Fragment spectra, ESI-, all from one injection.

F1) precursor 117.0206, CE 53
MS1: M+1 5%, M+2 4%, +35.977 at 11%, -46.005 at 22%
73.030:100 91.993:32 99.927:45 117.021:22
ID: Likely inorganic or metal-containing ion. This scan alone may not settle the call. Retention 1839 s.

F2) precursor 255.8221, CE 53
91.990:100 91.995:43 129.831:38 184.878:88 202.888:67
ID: Likely inorganic or metal-containing ion. This scan alone may not settle the call. Retention 1840 s.

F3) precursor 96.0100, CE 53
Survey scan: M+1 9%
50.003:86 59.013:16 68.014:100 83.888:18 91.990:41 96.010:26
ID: Losses from the precursor: CO to 68.014, CH2O2 to 50.003. Fragments with one fitting formula: 68.014 C3H2NO-. Formula: undetermined. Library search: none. Retention 1813 s.

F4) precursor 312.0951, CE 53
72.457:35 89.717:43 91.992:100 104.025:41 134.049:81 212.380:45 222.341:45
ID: Ion formula probably C11H14N5O6-. This scan alone may not settle the call. Retention 1823 s.

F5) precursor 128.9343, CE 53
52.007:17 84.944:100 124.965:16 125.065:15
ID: Likely inorganic or metal-containing ion. Retention 1839 s.

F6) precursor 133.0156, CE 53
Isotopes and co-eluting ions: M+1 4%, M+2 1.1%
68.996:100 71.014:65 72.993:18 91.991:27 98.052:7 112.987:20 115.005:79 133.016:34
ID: Ion formula probably C5HN4O-. This scan alone may not settle the call. Some main peaks are unassigned, so the spectrum may be mixed. Retention 1845 s.

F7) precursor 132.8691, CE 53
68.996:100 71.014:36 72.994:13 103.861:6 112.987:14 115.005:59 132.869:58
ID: Formula: undetermined. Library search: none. The spectrum may be mixed. Retention 1839 s.

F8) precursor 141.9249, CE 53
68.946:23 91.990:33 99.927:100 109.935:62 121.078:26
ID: Likely inorganic or metal-containing ion. Retention 1827 s.

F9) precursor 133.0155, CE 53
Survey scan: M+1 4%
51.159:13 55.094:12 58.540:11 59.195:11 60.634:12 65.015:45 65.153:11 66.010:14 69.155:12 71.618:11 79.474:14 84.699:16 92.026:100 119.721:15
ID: Ion formula probably C5HN4O-. Some main peaks are unassigned, so the spectrum may be mixed. Retention 1810 s.

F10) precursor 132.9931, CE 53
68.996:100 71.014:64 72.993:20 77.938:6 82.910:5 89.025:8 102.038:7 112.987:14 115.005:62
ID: Fragments with one fitting formula: 71.014 C3H3O2-. Formula: undetermined. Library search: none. The spectrum may be mixed. Retention 1800 s.

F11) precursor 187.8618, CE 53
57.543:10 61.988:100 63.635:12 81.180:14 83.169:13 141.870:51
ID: Likely inorganic or metal-containing ion. Retention 1817 s.

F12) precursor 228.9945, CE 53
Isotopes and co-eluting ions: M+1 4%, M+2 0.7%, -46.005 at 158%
68.996:100[CF3- (loss of C3H3F3O4)] 69.999:35 112.987:16 113.990:17 130.092:4 183.994:4
ID: Composition C4H3F6O4-; not identified further. This scan alone may not settle the call. Retention 1829 s.

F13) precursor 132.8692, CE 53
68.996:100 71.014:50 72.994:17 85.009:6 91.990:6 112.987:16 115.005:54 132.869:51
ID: Formula: undetermined. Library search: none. The spectrum may be mixed. Retention 1816 s.

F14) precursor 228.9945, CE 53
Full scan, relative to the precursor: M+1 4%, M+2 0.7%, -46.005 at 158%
68.996:100[CF3- (loss of C3H3F3O4)] 112.987:30 182.990:8[C3HF6O2- (loss of CH2O2)]
ID: Ion formula probably C4H3F6O4-. Retention 1829 s.

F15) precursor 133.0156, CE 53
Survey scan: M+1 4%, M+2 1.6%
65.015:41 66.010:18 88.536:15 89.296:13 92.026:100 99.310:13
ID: Ion formula probably C5HN4O-. Some main peaks are unassigned, so the spectrum may be mixed. Retention 1833 s.

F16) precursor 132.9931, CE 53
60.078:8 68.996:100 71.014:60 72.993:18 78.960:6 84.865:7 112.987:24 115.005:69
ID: Fragments with one fitting formula: 71.014 C3H3O2-. Formula: undetermined. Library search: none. The spectrum may be mixed. Retention 1826 s.

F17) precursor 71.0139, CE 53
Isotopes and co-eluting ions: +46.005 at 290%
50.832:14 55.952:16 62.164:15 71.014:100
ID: Composition C3H3O2-; not identified further. This scan alone may not settle the call. Retention 1820 s.

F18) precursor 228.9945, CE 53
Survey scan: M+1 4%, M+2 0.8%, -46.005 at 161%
68.996:100[CF3- (loss of C3H3F3O4)] 69.999:38 112.987:17 113.990:18 183.993:9 192.903:4 225.222:4
ID: Composition C4H3F6O4-; not identified further. Class: Organooxygen compounds. This scan alone may not settle the call. Retention 1807 s.

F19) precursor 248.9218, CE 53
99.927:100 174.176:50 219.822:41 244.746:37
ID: Likely inorganic or metal-containing ion. Retention 1820 s.

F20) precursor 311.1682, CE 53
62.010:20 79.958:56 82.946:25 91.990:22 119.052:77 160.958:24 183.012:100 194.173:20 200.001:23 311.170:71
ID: Composition C17H27O3S-; not identified further. This scan alone may not settle the call. Retention 1820 s.

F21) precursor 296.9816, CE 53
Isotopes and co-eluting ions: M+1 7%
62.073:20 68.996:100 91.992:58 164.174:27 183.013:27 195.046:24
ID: Ion formula probably C5H4F6NaO6-. Another ion of the same compound would help confirm this. Retention 1823 s.

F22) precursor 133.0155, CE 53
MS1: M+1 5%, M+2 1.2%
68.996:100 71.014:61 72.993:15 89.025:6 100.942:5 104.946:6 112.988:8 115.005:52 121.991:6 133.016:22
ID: Ion formula probably C5HN4O-. This scan alone may not settle the call. Retention 1823 s.

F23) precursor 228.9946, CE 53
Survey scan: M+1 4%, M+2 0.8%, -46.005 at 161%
68.996:100[CF3- (loss of C3H3F3O4)] 112.987:28 182.990:8[C3HF6O2- (loss of CH2O2)]
ID: Ion formula probably C4H3F6O4-. Retention 1806 s.

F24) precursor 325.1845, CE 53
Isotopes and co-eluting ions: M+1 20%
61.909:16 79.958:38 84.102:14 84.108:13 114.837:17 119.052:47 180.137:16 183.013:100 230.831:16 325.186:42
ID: Composition C18H29O3S-; not identified further. This scan alone may not settle the call. Retention 1839 s.

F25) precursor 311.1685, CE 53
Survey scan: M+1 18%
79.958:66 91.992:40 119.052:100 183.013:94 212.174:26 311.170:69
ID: Composition C17H27O3S-; not identified further. This scan alone may not settle the call. Retention 1845 s.

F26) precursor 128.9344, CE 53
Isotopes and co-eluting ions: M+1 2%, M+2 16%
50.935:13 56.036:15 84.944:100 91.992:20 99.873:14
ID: Likely inorganic or metal-containing ion. Retention 1816 s.

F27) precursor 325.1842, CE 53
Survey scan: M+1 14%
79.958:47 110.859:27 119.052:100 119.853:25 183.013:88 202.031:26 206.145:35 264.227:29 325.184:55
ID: Composition C18H29O3S-; not identified further. This scan alone may not settle the call. Retention 1813 s.

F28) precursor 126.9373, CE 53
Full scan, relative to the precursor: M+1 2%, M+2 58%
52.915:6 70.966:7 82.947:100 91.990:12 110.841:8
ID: Likely inorganic or metal-containing ion. Retention 1835 s.

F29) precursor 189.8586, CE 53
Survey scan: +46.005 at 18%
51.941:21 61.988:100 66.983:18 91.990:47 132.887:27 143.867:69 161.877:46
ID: Likely inorganic or metal-containing ion. This scan alone may not settle the call. Retention 1820 s.

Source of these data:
Species: Mus musculus
Instrument: Thermo Q Exactive Orbitrap
Preparation in this study: Duodenal content extracted with acetone/acetonitrile/methanol with amino acid internal standards; HILIC (ZIC-HILIC) LC-MS/MS on Q Exactive Orbitrap, polarity switching, data-dependent MS2; QC-based normalization.
This injection: material: duodenum intestinal content; time: 4 h after injection; dose: 3 µg per mouse; treatment: intracerebroventricular leptin; sample source: Intestinal content
Dataset: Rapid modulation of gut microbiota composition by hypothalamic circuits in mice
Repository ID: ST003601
